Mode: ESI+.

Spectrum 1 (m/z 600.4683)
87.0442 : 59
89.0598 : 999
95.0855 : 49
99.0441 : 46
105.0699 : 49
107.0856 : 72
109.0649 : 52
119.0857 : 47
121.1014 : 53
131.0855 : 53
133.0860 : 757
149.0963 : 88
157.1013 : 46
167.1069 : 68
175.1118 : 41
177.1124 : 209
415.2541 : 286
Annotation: [M+NH4]+ of C30H62O10; probably Polidocanol, CCCCCCCCCCCCOCCOCCOCCOCCOCCOCCOCCOCCOCCO or a near isomer. tR 652 s.
Fragment ions: 87.0442 C4H7O2+; 89.0598 C4H9O2+; 95.0855 C7H11+; 99.0441 C5H7O2+; 105.0699 C8H9+; 107.0856 C8H11+; 109.0649 C7H9O+; 119.0857 C9H11+; 131.0855 C10H11+; 133.0860 C6H13O3+; 149.0963 C10H13O+; 157.1013 C12H13+; 167.1069 C10H15O2+; 175.1118 C12H15O+; 177.1124 C8H17O4+; 415.2541 C18H39O10+
Ranked candidates for C30H62O10 [M+NH4]+: Polidocanol, CCCCCCCCCCCCOCCOCCOCCOCCOCCOCCOCCOCCOCCO, p=0.82; something else, p=0.18

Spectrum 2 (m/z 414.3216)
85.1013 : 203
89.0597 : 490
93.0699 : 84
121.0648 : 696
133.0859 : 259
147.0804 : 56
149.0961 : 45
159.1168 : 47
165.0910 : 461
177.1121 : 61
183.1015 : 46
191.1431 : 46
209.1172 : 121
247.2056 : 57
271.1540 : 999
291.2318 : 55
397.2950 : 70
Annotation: C23H44NO5+; most likely C23H40O5 as [M+NH4]+. No structure assigned. tR 647 s.
Fragment ions: 85.1013 C6H13+; 93.0699 C7H9+; 121.0648 C8H9O+; 147.0804 C10H11O+; 149.0961 C10H13O+; 159.1168 C12H15+; 165.0910 C10H13O2+; 183.1015 C10H15O3+; 191.1431 C13H19O+; 209.1172 C12H17O3+; 271.1540 C14H23O5+; 397.2950 C23H41O5+ (loss of NH3)
Ranked candidates for C23H40O5 [M+NH4]+: CCCCCCC(C)(C)c1ccc(OCCOCCOCCOCCO)cc1, p=0.30; something else, p=0.70

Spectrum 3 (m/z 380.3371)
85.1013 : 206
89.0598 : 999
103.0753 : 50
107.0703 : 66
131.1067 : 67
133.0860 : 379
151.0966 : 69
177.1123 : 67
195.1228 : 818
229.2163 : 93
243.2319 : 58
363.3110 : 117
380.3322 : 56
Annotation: [M+NH4]+ of C20H42O5; probably 3,6,9,12-Tetraoxatetracosan-1-ol, CCCCCCCCCCCCOCCOCCOCCOCCO or a near isomer. tR 655 s.
Fragment ions: 85.1013 C6H13+; 103.0753 C5H11O2+; 107.0703 C4H11O3+; 131.1067 C7H15O2+; 151.0966 C6H15O4+; 195.1228 C8H19O5+; 363.3110 C20H43O5+ (loss of NH3)
Ranked candidates for C20H42O5 [M+NH4]+: 3,6,9,12-Tetraoxatetracosan-1-ol, CCCCCCCCCCCCOCCOCCOCCOCCO, p=0.81; 2-[2-[2-[2-(3-methylundecoxy)ethoxy]ethoxy]ethoxy]ethanol, CCCCCCCCC(C)CCOCCOCCOCCOCCO, p=0.06; something else, p=0.13

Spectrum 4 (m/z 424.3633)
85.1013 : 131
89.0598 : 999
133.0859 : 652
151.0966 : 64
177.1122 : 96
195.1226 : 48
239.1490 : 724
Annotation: [M+NH4]+ of C22H46O6; probably Laureth-5, CCCCCCCCCCCCOCCOCCOCCOCCOCCO or a near isomer. tR 654 s.
Fragment ions: 85.1013 C6H13+; 151.0966 C6H15O4+; 195.1226 C8H19O5+; 239.1490 C10H23O6+
Ranked candidates for C22H46O6 [M+NH4]+: Laureth-5, CCCCCCCCCCCCOCCOCCOCCOCCOCCO, p=0.80; something else, p=0.20

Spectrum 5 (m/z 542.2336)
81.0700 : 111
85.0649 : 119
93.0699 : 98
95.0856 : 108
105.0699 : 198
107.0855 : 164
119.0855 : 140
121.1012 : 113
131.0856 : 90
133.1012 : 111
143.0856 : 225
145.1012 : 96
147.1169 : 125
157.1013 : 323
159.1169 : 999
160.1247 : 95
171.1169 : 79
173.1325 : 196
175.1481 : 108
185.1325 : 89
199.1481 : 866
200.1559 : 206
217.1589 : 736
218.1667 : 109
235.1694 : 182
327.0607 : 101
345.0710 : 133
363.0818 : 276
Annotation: Small ions: 173.1325 C13H17+, 171.1169 C13H15+, 159.1169 C12H15+, 157.1013 C12H13+, 147.1169 C11H15+, 145.1012 C11H13+, 143.0856 C11H11+, 133.1012 C10H13+, 131.0856 C10H11+, 119.0855 C9H11+, 107.0855 C8H11+, 105.0699 C8H9+, 95.0856 C7H11+, 93.0699 C7H9+, 85.0649 C5H9O+, 81.0700 C6H9+. Tentative formulas, best first: C36H32NO4+ 0.26. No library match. tR 652 s.

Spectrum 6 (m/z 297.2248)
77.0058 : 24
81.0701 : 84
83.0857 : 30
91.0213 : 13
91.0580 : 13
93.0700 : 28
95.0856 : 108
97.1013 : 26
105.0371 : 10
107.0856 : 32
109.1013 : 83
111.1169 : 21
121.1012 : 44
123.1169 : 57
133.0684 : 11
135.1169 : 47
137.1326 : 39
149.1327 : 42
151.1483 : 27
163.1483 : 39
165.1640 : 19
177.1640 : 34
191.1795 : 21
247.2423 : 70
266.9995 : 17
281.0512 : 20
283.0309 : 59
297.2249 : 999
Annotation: Small ions: 165.1640 C12H21+, 163.1483 C12H19+, 151.1483 C11H19+, 149.1327 C11H17+, 137.1326 C10H17+, 135.1169 C10H15+, 123.1169 C9H15+, 111.1169 C8H15+, 109.1013 C8H13+, 107.0856 C8H11+, 97.1013 C7H13+, 95.0856 C7H11+, 93.0700 C7H9+, 83.0857 C6H11+, 81.0701 C6H9+. Tentative formulas, best first: C18H33OS+ 0.40. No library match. tR 656 s.

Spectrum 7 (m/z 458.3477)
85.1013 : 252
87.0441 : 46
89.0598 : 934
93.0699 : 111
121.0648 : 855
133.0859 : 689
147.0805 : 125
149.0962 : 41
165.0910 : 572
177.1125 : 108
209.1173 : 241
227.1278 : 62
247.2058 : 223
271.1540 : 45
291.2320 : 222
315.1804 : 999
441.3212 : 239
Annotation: [M+NH4]+ of C25H44O6; a weak lead is CCCCCCCCCc1ccc(OCCOCCOCCOCCOCCO)cc1 or something close to it. Likely class: Benzene and substituted derivatives. tR 647 s.
Fragment ions: 85.1013 C6H13+; 87.0441 C4H7O2+; 93.0699 C7H9+; 121.0648 C8H9O+; 147.0805 C10H11O+; 149.0962 C10H13O+; 165.0910 C10H13O2+; 209.1173 C12H17O3+; 227.1278 C12H19O4+; 247.2058 C17H27O+; 271.1540 C14H23O5+; 315.1804 C16H27O6+; 441.3212 C25H45O6+ (loss of NH3)
Ranked candidates for C25H44O6 [M+NH4]+: CCCCCCC(C)(C)c1ccc(OCCOCCOCCOCCOCCO)cc1, p=0.28; CCCCCCCCCc1ccc(OCCOCCOCCOCCOCCO)cc1, p=0.14; something else, p=0.58

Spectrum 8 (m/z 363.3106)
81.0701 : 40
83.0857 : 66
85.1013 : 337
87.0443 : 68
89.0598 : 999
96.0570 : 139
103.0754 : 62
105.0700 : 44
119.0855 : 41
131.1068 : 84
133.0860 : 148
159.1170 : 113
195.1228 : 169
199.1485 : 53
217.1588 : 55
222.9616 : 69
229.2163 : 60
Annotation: [M+H]+ of C20H42O5; a weak lead is 3,6,9,12-Tetraoxatetracosan-1-ol, CCCCCCCCCCCCOCCOCCOCCOCCO or something close to it. Likely class: Organooxygen compounds. tR 655 s.
Fragment ions: 81.0701 C6H9+; 83.0857 C6H11+; 85.1013 C6H13+; 87.0443 C4H7O2+; 103.0754 C5H11O2+; 105.0700 C8H9+; 119.0855 C9H11+; 131.1068 C7H15O2+; 159.1170 C12H15+; 195.1228 C8H19O5+; 229.2163 C14H29O2+
Ranked candidates for C20H42O5 [M+H]+: 3,6,9,12-Tetraoxatetracosan-1-ol, CCCCCCCCCCCCOCCOCCOCCOCCO, p=0.29; 2-[2-[2-[2-(3-methylundecoxy)ethoxy]ethoxy]ethoxy]ethanol, CCCCCCCCC(C)CCOCCOCCOCCOCCO, p=0.03; something else, p=0.68

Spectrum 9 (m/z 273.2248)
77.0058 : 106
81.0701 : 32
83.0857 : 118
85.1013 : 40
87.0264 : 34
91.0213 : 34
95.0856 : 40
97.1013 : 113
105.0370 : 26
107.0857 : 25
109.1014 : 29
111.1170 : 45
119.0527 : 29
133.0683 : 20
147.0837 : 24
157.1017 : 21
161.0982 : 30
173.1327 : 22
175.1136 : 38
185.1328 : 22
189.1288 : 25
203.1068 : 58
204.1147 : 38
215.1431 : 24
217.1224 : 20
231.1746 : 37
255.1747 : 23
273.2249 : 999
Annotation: C16H33OS+; most likely C16H32OS as [M+H]+. No structure assigned. tR 649 s.
Fragment ions: 77.0058 C2H5OS+; 81.0701 C6H9+; 83.0857 C6H11+; 85.1013 C6H13+; 87.0264 C4H7S+; 91.0213 C3H7OS+; 95.0856 C7H11+; 97.1013 C7H13+; 105.0370 C4H9OS+; 107.0857 C8H11+; 109.1014 C8H13+; 111.1170 C8H15+; 119.0527 C5H11OS+; 133.0683 C6H13OS+; 147.0837 C7H15OS+; 273.2249 precursor

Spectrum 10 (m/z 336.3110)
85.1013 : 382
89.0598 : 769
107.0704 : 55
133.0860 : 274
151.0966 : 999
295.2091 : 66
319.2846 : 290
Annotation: [M+NH4]+ of C18H38O4; probably Triethylene Glycol Monododecyl Ether, CCCCCCCCCCCCOCCOCCOCCO or a near isomer. Likely class: Organooxygen compounds. tR 646 s.
Fragment ions: 85.1013 C6H13+; 107.0704 C4H11O3+; 151.0966 C6H15O4+; 319.2846 C18H39O4+ (loss of NH3)
Ranked candidates for C18H38O4 [M+NH4]+: Triethylene Glycol Monododecyl Ether, CCCCCCCCCCCCOCCOCCOCCO, p=0.72; 2-[2-[2-(10-methylundecoxy)ethoxy]ethoxy]ethanol, CC(C)CCCCCCCCCOCCOCCOCCO, p=0.06; 2-[2-[2-(3-methylundecoxy)ethoxy]ethoxy]ethanol, CCCCCCCCC(C)CCOCCOCCOCCO, p=0.05; 2-[2-[2-(9-methylundecoxy)ethoxy]ethoxy]ethanol, CCC(C)CCCCCCCCOCCOCCOCCO, p=0.04; 2-[2-[2-(5-methylundecoxy)ethoxy]ethoxy]ethanol, CCCCCCC(C)CCCCOCCOCCOCCO, p=0.03; something else, p=0.10

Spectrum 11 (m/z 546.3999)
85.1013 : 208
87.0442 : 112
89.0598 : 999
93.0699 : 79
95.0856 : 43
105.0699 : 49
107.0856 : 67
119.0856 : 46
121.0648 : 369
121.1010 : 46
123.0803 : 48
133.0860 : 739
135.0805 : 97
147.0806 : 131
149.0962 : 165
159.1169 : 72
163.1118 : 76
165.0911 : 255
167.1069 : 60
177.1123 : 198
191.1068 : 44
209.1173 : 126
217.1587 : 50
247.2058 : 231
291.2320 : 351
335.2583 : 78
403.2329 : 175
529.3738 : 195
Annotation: [M+NH4]+ of C29H52O8; a weak lead is CCCCCCCCCc1ccc(OCCOCCOCCOCCOCCOCCOCCO)cc1 or something close to it. tR 647 s.
Fragment ions: 85.1013 C6H13+; 87.0442 C4H7O2+; 93.0699 C7H9+; 95.0856 C7H11+; 105.0699 C8H9+; 107.0856 C8H11+; 119.0856 C9H11+; 121.0648 C8H9O+; 135.0805 C9H11O+; 147.0806 C10H11O+; 149.0962 C10H13O+; 159.1169 C12H15+; 163.1118 C11H15O+; 165.0911 C10H13O2+; 167.1069 C10H15O2+; 191.1068 C12H15O2+; 209.1173 C12H17O3+; 217.1587 C15H21O+; 247.2058 C17H27O+; 291.2320 C19H31O2+; 403.2329 C20H35O8+; 529.3738 C29H53O8+ (loss of NH3)
Ranked candidates for C29H52O8 [M+NH4]+: CCCCCCCCCc1ccc(OCCOCCOCCOCCOCCOCCOCCO)cc1, p=0.22; CCCCCCC(C)(C)c1ccc(OCCOCCOCCOCCOCCOCCOCCO)cc1, p=0.18; something else, p=0.60

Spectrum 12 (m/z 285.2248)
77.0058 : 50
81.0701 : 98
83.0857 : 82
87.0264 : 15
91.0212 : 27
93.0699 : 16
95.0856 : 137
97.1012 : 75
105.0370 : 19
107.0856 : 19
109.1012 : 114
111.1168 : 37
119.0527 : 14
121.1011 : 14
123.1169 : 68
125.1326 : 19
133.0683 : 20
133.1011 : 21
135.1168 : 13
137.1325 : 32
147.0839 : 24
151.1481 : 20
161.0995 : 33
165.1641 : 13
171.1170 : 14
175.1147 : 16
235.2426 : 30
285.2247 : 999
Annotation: C17H33OS+; most likely C17H32OS as [M+H]+. No structure assigned. tR 653 s.
Fragment ions: 77.0058 C2H5OS+; 81.0701 C6H9+; 83.0857 C6H11+; 87.0264 C4H7S+; 91.0212 C3H7OS+; 93.0699 C7H9+; 95.0856 C7H11+; 97.1012 C7H13+; 105.0370 C4H9OS+; 107.0856 C8H11+; 109.1012 C8H13+; 111.1168 C8H15+; 119.0527 C5H11OS+; 123.1169 C9H15+; 125.1326 C9H17+; 133.0683 C6H13OS+; 133.1011 C10H13+; 135.1168 C10H15+; 137.1325 C10H17+; 147.0839 C7H15OS+; 151.1481 C11H19+; 161.0995 C8H17OS+; 165.1641 C12H21+; 175.1147 C9H19OS+; 235.2426 C17H31+ (loss of H2OS); 285.2247 precursor

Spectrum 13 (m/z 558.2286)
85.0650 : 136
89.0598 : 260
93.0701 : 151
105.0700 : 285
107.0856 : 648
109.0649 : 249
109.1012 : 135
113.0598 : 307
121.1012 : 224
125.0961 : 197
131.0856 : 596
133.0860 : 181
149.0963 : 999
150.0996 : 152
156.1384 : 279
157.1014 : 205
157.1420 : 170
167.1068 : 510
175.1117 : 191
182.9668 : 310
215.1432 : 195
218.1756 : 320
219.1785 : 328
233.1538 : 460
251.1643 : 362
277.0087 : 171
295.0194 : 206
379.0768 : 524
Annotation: Small ions: 167.1068 C10H15O2+, 157.1014 C12H13+, 156.1384 C9H18NO+, 149.0963 C10H13O+, 133.0860 C6H13O3+, 131.0856 C10H11+, 125.0961 C8H13O+, 113.0598 C6H9O2+, 109.1012 C8H13+, 109.0649 C7H9O+, 107.0856 C8H11+, 105.0700 C8H9+, 93.0701 C7H9+, 89.0598 C4H9O2+, 85.0650 C5H9O+. Formula: undetermined. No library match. tR 650 s.

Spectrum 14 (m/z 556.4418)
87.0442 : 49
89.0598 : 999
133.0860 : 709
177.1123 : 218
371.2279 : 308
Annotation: [M+NH4]+ of C28H58O9; probably Octaethylene glycol monododecyl ether, CCCCCCCCCCCCOCCOCCOCCOCCOCCOCCOCCOCCO or a near isomer. tR 653 s.
Fragment ions: 87.0442 C4H7O2+; 89.0598 C4H9O2+; 133.0860 C6H13O3+; 177.1123 C8H17O4+; 371.2279 C16H35O9+
Ranked candidates for C28H58O9 [M+NH4]+: Octaethylene glycol monododecyl ether, CCCCCCCCCCCCOCCOCCOCCOCCOCCOCCOCCOCCO, p=0.72; something else, p=0.28

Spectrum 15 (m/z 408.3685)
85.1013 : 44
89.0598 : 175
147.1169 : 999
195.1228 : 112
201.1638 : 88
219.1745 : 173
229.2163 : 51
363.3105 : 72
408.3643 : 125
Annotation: Best ion formula, uncertain: C22H50NO5+. tR 654 s.
Fragment ions: 85.1013 C6H13+; 147.1169 C11H15+; 195.1228 C8H19O5+; 201.1638 C15H21+; 219.1745 C15H23O+; 363.3105 C20H43O5+ (loss of C2H7N); 408.3643 precursor
Ranked candidates for C22H46O5 [M+NH4]+: 2-[2-[2-(2-tetradecoxyethoxy)ethoxy]ethoxy]ethanol, CCCCCCCCCCCCCCOCCOCCOCCOCCO, p=0.27; something else, p=0.73

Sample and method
Source given for the study: environmental samples
Mass spectrometer: Q Exactive
Preparation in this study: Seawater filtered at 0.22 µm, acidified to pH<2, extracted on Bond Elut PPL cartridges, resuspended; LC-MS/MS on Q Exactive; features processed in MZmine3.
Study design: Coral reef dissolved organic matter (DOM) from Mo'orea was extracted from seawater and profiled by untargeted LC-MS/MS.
Setting: coral reef, Mo'orea
Material: seawater DOM (PPL extract)
Method: Q Exactive LC-MS/MS, PPL extract
Data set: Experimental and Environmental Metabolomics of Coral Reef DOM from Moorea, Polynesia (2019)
